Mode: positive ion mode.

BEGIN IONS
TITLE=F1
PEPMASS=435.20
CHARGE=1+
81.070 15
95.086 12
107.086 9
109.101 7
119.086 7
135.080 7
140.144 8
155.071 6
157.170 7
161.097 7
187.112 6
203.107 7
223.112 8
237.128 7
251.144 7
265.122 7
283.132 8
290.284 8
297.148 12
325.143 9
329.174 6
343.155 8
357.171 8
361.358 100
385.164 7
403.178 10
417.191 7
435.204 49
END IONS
Small ions: 157.170 C9H21N2+, 140.144 C9H18N+, 119.086 C9H11+, 109.101 C8H13+, 107.086 C8H11+, 95.086 C7H11+, 81.070 C6H9+. Elutes at 511 s.

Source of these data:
Source given for the study: environmental samples
MS platform: Q Exactive
Study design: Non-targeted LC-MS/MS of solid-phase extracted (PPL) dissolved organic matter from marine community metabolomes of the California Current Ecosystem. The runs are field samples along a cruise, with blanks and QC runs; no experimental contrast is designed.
Sample metadata: material: seawater dissolved organic matter; method: C18 reverse phase, positive ESI, Q Exactive; extract: PPL solid-phase extraction, methanol elution
Study: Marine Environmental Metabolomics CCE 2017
